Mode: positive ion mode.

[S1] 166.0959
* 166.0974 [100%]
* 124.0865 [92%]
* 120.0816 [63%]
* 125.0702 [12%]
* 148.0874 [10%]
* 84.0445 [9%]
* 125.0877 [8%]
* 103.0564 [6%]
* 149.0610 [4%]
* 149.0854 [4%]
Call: Small ions: 124.0865 C6H10N3+, 84.0445 C4H6NO+. Retention 8.6 min.

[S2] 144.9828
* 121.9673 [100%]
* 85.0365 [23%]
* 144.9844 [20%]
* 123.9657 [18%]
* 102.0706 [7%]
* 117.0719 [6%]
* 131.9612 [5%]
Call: Tentative composition C2H7ClO3P+. A better scan would help confirm this. Some main peaks are unassigned, so the spectrum may be mixed. Retention 8.7 min.

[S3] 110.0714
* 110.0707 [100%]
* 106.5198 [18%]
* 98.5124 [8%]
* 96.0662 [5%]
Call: Tentative composition C5H8N3+. A better scan would help confirm this. Retention 8.7 min.

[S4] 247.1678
* 124.0863 [100%] C6H10N3+ (C6H9N3 lost)
* 148.0870 [13%] C8H10N3+ (C4H9N3 lost)
* 247.1673 [10%] precursor
* 206.1406 [9%] C10H16N5+ (C2H3N lost)
* 230.1410 [9%] C12H16N5+ (NH3 lost)
* 107.0609 [9%] C6H7N2+ (C6H12N4 lost)
* 175.1108 [9%]
* 164.0862 [8%]
* 125.0899 [8%]
* 160.1123 [8%]
Call: Tentative composition C12H19N6+. A better scan would help confirm this. Confidence 0.88. Retention 8.8 min.

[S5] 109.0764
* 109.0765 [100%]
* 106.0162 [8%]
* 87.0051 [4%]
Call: Tentative composition C6H9N2+. Retention 9.0 min.

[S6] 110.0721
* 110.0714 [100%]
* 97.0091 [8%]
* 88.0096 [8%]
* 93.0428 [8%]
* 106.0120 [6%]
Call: Tentative composition C5H8N3+. A better scan would help confirm this. Retention 9.0 min.

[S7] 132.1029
* 86.0965 [100%] C5H12N+ (CH2O2 lost)
* 132.1050 [48%]
* 117.9628 [11%]
* 121.9662 [8%]
Call: C6H14NO2+; most likely C6H13NO2 as [M+H]+. No structure assigned. Class: Carboxylic acids and derivatives. Confidence 0.78. Retention 9.1 min.
Chance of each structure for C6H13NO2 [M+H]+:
Isoleucine, CCC(C)C(N)C(=O)O: 0.30
Leucine, CC(C)CC(N)C(=O)O: 0.04
not listed: 0.66

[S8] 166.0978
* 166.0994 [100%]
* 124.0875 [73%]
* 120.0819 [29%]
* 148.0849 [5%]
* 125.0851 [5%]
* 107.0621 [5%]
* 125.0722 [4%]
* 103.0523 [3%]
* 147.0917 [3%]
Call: Candidate ion formulas, none certain: C8H12N3O+ (41% of fragment height). The first would be C8H11N3O as [M+H]+. Assuming C8H12N3O+: fragment formulas: 125.0722 C6H9N2O+, 124.0875 C6H10N3+. Losses from the precursor: C2H2O to 124.0875. Retention 9.1 min.

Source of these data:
Organism: Escherichia coli
Acquired on: maXis 4G
Preparation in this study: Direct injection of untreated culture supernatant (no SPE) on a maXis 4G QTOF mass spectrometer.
Material: culture supernatant
Setting: American Gut bloom isolates
Method: direct injection, maXis 4G
Extract: untreated, no SPE
Project: AMG Bloom Attack untreated supernatant
Keywords: bloom, bacteria, cultures
